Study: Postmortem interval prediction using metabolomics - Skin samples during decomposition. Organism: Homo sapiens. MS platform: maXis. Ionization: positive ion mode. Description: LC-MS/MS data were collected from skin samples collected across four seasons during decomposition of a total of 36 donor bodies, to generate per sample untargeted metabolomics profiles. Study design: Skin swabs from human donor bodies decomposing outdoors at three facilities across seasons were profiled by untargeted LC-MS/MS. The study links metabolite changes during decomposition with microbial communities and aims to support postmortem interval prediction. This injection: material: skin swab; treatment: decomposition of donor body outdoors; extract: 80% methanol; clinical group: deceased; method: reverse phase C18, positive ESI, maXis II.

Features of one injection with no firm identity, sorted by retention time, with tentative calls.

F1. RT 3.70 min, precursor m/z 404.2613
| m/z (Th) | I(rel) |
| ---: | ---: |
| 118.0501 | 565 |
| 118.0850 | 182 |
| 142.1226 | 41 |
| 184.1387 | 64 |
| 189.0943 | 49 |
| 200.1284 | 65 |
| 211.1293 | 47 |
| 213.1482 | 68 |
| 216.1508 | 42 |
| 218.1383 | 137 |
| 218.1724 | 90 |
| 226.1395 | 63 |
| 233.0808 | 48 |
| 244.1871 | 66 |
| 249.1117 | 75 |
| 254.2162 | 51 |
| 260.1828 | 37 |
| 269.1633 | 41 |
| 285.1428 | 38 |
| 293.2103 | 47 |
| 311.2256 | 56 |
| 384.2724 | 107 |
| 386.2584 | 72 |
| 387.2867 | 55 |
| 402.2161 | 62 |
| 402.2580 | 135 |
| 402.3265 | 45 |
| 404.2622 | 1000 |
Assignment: Fragments with one fitting formula: 118.0850 C5H12NO2+.

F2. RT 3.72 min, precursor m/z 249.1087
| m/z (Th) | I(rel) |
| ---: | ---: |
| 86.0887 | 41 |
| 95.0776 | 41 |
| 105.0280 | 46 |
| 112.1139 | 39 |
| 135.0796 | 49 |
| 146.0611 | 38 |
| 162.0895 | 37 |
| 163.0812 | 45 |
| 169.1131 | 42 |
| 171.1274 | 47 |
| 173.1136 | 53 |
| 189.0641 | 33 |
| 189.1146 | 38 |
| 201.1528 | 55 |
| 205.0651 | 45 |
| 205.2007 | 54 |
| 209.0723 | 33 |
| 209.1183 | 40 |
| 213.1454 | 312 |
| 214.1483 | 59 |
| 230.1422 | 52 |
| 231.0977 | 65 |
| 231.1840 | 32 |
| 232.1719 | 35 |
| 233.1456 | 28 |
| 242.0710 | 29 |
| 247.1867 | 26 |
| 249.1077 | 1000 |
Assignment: Composition C12H18NaO4+; not identified further. This ion alone may not settle the call.

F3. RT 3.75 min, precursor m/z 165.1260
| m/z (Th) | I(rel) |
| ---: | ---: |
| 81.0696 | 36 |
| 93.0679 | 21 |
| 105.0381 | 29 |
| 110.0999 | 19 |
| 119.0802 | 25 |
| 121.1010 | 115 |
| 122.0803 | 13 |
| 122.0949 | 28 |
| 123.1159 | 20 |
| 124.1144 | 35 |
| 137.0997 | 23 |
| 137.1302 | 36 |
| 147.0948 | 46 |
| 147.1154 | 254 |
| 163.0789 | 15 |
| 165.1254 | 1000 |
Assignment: Losses from the precursor: H2O to 147.1154.

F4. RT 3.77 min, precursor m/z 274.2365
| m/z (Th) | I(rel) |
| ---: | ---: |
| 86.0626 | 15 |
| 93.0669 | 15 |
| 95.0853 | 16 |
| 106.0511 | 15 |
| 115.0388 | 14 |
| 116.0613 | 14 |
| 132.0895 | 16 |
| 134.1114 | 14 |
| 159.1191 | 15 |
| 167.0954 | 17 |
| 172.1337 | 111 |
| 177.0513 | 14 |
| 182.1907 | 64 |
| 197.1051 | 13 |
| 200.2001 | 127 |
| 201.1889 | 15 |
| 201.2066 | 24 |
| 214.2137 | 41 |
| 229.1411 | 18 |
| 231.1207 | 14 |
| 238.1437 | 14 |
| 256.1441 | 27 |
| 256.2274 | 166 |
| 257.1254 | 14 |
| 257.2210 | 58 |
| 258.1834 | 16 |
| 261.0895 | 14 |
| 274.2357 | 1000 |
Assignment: Ion formula probably C15H32NO3+. (p = 0.80).
Peak formulas, by exact mass: m/z 95.0853 C7H11+ (C8H21NO3 lost); m/z 106.0511 C3H8NO3+ (C12H24 lost); m/z 115.0388 C5H7O3+ (C10H25N lost); m/z 172.1337 C9H18NO2+ (C6H14O lost); m/z 182.1907 C12H24N+ (C3H8O3 lost); m/z 200.2001 C12H26NO+ (C3H6O2 lost); m/z 256.2274 C15H30NO2+ (H2O lost); m/z 274.2357 C15H32NO3+ (precursor)

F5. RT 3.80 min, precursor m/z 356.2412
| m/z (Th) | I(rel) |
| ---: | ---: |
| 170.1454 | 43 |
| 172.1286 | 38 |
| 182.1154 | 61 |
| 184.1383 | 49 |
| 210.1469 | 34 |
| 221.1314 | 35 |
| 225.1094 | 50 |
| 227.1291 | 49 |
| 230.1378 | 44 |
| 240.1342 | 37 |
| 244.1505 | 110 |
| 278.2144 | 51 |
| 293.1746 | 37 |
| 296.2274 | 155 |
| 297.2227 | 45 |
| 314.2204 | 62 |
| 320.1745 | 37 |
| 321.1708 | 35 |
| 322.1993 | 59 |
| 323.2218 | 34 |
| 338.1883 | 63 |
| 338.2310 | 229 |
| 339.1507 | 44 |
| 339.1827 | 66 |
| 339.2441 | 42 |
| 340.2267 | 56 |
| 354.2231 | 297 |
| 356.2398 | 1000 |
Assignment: Ion formula probably C19H34NO5+. This spectrum alone may not be enough to confirm it.

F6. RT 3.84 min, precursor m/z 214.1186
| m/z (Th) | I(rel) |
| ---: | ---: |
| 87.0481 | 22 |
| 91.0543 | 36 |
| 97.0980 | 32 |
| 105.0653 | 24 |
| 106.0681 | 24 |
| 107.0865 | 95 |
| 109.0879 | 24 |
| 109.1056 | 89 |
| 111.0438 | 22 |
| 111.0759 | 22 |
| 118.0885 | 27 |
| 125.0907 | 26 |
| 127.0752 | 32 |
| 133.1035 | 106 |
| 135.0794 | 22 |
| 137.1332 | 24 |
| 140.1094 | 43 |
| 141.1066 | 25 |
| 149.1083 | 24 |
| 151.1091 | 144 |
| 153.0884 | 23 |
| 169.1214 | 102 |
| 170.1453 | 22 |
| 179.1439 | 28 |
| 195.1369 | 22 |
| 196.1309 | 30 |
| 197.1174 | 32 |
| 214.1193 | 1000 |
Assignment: Composition C12H17NNaO+; not identified further. This ion alone may not settle the call.

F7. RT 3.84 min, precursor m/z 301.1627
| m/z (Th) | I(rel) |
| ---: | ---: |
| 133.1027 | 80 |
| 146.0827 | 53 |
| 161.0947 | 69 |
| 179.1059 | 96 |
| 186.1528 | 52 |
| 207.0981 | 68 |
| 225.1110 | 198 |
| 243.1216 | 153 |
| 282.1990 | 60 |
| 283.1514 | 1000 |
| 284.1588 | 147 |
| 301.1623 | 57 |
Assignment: Losses from the precursor: H2O to 283.1514.

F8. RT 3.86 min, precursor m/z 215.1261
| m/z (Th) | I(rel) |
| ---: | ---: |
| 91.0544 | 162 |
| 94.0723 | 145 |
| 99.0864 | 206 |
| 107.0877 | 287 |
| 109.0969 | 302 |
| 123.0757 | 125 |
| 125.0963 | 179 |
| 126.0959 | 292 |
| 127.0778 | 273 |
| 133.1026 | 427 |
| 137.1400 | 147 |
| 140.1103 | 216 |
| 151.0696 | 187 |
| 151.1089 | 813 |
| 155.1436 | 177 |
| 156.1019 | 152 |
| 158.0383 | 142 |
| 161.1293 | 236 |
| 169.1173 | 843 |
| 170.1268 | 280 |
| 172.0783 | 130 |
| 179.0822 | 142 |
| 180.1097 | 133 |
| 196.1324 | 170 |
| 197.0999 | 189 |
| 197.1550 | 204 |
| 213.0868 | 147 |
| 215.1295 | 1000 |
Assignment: Composition C11H19O4+; not identified further. This scan alone may not settle the call. Some main peaks are unassigned, so the spectrum may be mixed.

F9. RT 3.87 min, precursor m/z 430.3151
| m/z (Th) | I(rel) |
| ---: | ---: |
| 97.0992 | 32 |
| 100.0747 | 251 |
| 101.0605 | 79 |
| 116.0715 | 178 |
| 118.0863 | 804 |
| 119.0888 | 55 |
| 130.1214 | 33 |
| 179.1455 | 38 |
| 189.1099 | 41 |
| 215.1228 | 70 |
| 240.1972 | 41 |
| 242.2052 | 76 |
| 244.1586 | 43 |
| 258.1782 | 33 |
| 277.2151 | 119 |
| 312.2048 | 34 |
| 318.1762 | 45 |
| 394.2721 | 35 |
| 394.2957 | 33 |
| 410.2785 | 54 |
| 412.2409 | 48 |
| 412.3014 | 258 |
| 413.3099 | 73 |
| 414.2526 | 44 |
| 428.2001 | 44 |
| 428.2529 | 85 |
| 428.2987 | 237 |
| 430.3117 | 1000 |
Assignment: Fragments with one fitting formula: 118.0863 C5H12NO2+, 116.0715 C5H10NO2+.

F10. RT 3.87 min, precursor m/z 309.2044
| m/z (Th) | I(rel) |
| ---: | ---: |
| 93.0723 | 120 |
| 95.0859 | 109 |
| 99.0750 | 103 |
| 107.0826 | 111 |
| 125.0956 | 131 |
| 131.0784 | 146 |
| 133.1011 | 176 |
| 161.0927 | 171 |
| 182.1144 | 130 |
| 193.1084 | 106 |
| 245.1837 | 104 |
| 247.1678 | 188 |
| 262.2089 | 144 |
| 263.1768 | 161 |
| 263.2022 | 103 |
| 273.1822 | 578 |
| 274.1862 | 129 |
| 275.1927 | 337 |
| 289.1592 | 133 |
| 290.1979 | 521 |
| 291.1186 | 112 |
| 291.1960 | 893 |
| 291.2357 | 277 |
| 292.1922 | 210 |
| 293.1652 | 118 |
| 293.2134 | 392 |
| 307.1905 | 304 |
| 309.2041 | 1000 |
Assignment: Ion formula probably C18H29O4+.

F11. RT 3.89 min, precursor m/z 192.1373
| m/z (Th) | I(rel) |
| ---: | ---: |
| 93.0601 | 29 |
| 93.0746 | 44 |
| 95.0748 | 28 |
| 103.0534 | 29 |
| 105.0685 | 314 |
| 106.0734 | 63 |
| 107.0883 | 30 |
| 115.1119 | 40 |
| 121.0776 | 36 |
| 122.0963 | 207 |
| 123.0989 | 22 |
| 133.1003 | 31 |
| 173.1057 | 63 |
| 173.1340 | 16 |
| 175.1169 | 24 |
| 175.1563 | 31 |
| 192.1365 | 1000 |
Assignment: Ion C12H18NO+, likely [M+H]+ of C12H17NO; structure open. This scan alone may not settle the call. (p = 0.92).
Peak formulas, by exact mass: m/z 103.0534 C8H7+ (C4H11NO lost); m/z 105.0685 C8H9+ (C4H9NO lost); m/z 115.1119 C7H15O+ (C5H3N lost); m/z 122.0963 C8H12N+ (C4H6O lost); m/z 133.1003 C10H13+ (C2H5NO lost); m/z 192.1365 C12H18NO+ (precursor)
Ranked candidates for C12H17NO [M+H]+: 0.09 N-Phenethylisobutyramide, CC(C)C(=O)NCCc1ccccc1; 0.03 C4 0 N-Acyl 2-phenylethylamine, CCCC(=O)NCCc1ccccc1; 0.88 something else

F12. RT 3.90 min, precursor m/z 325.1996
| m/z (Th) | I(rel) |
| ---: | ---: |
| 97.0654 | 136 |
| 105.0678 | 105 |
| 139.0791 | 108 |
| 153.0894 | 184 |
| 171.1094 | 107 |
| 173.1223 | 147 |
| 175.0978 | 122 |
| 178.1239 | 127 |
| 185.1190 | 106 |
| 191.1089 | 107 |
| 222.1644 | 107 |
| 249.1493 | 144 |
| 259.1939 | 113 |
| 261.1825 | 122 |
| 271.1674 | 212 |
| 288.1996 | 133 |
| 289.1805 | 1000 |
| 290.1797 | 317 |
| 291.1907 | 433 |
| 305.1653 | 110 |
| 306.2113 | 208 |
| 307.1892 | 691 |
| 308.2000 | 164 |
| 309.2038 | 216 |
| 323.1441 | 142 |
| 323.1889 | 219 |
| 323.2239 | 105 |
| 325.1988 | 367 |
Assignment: Ion formula probably C18H29O5+. (p = 0.81).
Peak formulas, by exact mass: m/z 97.0654 C6H9O+; m/z 153.0894 C9H13O2+ (C9H16O3 lost); m/z 175.0978 C8H15O4+ (C10H14O lost); m/z 185.1190 C10H17O3+ (C8H12O2 lost); m/z 191.1089 C12H15O2+ (C6H14O3 lost); m/z 249.1493 C15H21O3+ (C3H8O2 lost); m/z 261.1825 C17H25O2+ (CH2O2 + H2O lost); m/z 271.1674 C18H23O2+ (3 H2O lost); m/z 289.1805 C18H25O3+ (2 H2O lost); m/z 307.1892 C18H27O4+ (H2O lost); m/z 325.1988 C18H29O5+ (precursor)

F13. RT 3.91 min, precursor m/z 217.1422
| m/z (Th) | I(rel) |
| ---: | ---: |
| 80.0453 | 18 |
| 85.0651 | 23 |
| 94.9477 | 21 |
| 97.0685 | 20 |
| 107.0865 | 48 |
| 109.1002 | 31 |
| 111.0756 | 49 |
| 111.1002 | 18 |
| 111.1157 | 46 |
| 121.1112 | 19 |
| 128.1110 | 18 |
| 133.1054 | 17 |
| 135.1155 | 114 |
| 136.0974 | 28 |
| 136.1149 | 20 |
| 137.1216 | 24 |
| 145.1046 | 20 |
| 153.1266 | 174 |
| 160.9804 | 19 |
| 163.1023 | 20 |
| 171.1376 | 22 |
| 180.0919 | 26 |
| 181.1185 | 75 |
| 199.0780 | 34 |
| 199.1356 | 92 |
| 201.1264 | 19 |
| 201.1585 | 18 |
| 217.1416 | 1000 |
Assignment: Ion C11H21O4+, likely [M+H]+ of C11H20O4; structure open.

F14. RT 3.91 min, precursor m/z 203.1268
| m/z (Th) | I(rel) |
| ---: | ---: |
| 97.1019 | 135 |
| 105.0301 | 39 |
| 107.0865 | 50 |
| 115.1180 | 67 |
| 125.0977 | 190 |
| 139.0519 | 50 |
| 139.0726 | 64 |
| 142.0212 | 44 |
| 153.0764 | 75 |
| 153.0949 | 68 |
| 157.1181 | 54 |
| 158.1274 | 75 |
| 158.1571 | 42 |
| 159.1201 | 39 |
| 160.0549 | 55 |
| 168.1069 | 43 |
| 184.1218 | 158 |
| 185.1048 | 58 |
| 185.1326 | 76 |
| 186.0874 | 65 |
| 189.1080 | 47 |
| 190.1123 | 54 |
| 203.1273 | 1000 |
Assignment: Ion formula probably C10H19O4+.

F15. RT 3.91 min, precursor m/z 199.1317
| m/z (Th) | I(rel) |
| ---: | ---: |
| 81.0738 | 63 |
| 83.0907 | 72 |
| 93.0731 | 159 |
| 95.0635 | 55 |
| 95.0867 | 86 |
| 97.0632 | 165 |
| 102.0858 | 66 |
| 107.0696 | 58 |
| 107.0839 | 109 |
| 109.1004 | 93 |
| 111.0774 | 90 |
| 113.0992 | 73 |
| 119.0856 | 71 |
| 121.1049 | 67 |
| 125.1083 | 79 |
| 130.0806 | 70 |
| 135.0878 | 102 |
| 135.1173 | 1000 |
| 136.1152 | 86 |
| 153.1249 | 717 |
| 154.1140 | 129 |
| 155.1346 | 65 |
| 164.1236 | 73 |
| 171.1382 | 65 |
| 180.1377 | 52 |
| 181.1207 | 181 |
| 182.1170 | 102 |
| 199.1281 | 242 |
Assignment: Ion C11H19O3+, likely [M+H]+ of C11H18O3; structure open. (p = 0.78).
Peak formulas, by exact mass: m/z 95.0867 C7H11+ (C4H8O3 lost); m/z 97.0632 C6H9O+ (C5H10O2 lost); m/z 107.0696 C4H11O3+ (C7H8 lost); m/z 107.0839 C8H11+ (C3H8O3 lost); m/z 109.1004 C8H13+ (C3H6O3 lost); m/z 119.0856 C9H11+ (C2H8O3 lost); m/z 135.1173 C10H15+ (CH2O2 + H2O lost); m/z 171.1382 C10H19O2+ (CO lost); m/z 181.1207 C11H17O2+ (H2O lost)
